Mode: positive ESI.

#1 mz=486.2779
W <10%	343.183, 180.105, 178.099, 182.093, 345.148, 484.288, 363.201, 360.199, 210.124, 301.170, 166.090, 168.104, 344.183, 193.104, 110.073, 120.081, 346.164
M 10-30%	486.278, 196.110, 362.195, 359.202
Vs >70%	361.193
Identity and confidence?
Ranked ion formulas (unconfirmed): C27H40N3O3S+ 0.16. Retention 5.0 min.

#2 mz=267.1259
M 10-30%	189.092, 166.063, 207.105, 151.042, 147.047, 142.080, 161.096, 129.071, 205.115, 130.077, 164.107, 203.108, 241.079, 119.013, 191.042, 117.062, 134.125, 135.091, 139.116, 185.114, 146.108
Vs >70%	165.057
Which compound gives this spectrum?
Neutral losses: C2H4O2 to 207.105. Retention 5.0 min.

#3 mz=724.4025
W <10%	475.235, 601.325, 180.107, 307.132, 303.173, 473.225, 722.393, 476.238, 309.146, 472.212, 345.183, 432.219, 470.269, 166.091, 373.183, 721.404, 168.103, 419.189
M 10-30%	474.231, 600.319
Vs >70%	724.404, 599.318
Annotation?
Ranked ion formulas (unconfirmed): C34H63NO13P+ 0.51. The first would be C34H62NO13P as [M+H]+. Under C34H63NO13P+: fragment formulas: 599.318 C27H52O12P+, 474.231 C22H36NO10+. Retention 5.2 min.

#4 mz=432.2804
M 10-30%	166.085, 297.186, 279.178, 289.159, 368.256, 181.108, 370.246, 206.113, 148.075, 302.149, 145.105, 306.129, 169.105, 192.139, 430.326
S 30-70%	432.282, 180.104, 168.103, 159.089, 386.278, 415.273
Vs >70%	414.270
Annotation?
Neutral losses: H2O to 414.270, CH2O2 to 386.278. Retention 5.2 min.

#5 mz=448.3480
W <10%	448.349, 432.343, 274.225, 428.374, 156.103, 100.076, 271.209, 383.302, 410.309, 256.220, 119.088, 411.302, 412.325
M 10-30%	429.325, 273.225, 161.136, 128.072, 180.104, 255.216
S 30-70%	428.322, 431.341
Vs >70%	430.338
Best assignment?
The ion is C27H46NO4+. Retention 5.5 min.

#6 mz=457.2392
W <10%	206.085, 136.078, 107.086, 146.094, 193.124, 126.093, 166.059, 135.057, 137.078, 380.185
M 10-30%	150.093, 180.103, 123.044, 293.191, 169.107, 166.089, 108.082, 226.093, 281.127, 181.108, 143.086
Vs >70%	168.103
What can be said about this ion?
Low-mass fragments fit 126.093 C7H12NO+, 108.082 C7H10N+, 107.086 C8H11+. Retention 5.6 min.

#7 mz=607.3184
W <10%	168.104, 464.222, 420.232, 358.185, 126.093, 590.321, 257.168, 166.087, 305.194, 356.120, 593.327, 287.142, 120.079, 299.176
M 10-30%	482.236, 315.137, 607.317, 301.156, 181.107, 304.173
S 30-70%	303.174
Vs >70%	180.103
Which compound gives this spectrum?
C33H43N4O7+; most likely C33H42N4O7 as [M+H]+. No structure assigned. This scan alone may not settle the call. Retention 5.6 min.
Peak assignments: m/z 607.317 precursor | m/z 482.236 C31H32NO4+ loss of C2H11N3O3 | m/z 358.185 C17H28NO7+ | m/z 356.120 C18H18N3O5+ | m/z 257.168 C16H21N2O+ | m/z 166.087 C9H12NO2+ | m/z 126.093 C7H12NO+ | m/z 120.079 C8H10N+

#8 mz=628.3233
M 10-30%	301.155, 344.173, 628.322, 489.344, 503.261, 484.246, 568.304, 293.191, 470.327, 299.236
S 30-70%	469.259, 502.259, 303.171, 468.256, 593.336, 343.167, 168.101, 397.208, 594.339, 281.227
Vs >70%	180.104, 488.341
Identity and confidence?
Neutral losses: H2S to 594.339, C2H4O2 to 568.304. Retention 5.6 min.

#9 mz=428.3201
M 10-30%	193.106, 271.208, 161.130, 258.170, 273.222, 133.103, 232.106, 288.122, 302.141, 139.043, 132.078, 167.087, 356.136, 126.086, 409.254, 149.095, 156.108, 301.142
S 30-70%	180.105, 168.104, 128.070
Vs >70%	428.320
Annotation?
Best ion formula, uncertain: C27H42NO3+. This ion alone may not settle the call. Some main peaks are unassigned, so the spectrum may be mixed. Retention 5.6 min.

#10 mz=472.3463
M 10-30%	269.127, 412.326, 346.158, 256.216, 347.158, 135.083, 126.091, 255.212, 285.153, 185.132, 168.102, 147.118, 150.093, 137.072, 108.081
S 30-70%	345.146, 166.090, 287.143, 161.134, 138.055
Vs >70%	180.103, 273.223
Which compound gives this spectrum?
Best ion formula, uncertain: C29H46NO4+. This scan alone may not settle the call. Retention 5.9 min.
Ranked candidates for C29H45NO4 [M+H]+: 0.11 CC(=O)OC1CCC2(C)C(=CCC3C2CCC2(C)C3CCC2C(C)(O)C2CC(C(C)C)=NO2)C1 | 0.89 not listed
Peak assignments: m/z 412.326 C27H42NO2+ loss of C2H4O2 | m/z 273.223 C19H29O+ loss of C10H17NO3 | m/z 255.212 C19H27+ | m/z 185.132 C14H17+ | m/z 168.102 C9H14NO2+ | m/z 161.134 C12H17+ | m/z 150.093 C9H12NO+ | m/z 147.118 C11H15+ | m/z 138.055 C7H8NO2+ | m/z 126.091 C7H12NO+ | m/z 108.081 C7H10N+

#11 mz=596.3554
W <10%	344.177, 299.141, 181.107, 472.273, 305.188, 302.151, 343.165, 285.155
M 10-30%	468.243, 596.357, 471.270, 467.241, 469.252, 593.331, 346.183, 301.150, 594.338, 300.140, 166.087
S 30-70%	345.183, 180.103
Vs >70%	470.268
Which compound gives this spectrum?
Ranked ion formulas (unconfirmed): C35H50NO7+ 0.08. Retention 6.1 min.

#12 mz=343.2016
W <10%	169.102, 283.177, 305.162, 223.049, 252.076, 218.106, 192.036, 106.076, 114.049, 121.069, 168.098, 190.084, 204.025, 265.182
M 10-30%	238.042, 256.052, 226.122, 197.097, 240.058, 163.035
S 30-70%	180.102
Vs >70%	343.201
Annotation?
Best ion formula, uncertain: C18H28N2NaO3+. This ion alone may not settle the call. Retention 6.1 min.

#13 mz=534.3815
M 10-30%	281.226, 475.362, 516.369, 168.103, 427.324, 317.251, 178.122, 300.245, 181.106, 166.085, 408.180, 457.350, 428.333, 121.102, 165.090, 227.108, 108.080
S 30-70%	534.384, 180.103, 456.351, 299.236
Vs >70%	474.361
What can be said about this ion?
Best ion formula, uncertain: C31H52NO6+. Retention 6.2 min.
Peak assignments: m/z 534.384 precursor | m/z 516.369 C31H50NO5+ loss of H2O | m/z 474.361 C29H48NO4+ loss of C2H4O2 | m/z 457.350 C26H49O6+ loss of C5H3N | m/z 456.351 C29H46NO3+ loss of C2H6O3 | m/z 428.333 C24H46NO5+ loss of C7H6O | m/z 427.324 C28H43O3+ loss of C3H9NO3 | m/z 317.251 C21H33O2+ | m/z 299.236 C21H31O+ | m/z 281.226 C21H29+ | m/z 227.108 C15H15O2+ | m/z 178.122 C11H16NO+ | m/z 168.103 C9H14NO2+ | m/z 166.085 C9H12NO2+ | m/z 165.090 C10H13O2+ | m/z 121.102 C9H13+ | m/z 108.080 C7H10N+

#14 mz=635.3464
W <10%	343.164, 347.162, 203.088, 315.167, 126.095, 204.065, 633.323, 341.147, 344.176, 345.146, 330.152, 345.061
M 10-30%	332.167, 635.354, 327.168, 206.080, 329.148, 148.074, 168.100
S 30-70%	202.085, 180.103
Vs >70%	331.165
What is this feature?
Best ion formula, uncertain: C33H48N4NaO7+. Retention 6.3 min.

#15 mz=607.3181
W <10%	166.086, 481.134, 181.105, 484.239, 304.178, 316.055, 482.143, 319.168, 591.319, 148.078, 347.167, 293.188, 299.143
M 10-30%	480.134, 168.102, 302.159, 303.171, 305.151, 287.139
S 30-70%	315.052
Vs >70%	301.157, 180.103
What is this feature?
Best ion formula, uncertain: C33H43N4O7+. This scan alone may not settle the call. Retention 6.3 min.
Peak assignments: m/z 299.143 C22H19O+ | m/z 287.139 C16H19N2O3+ | m/z 168.102 C9H14NO2+ | m/z 166.086 C9H12NO2+

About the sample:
Sample origin: Homo sapiens
MS platform: maXis
Study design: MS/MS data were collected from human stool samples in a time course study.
Method: maXis instrument, MS/MS
Material: stool
Study: Human Stool Study from Human Stool
Repository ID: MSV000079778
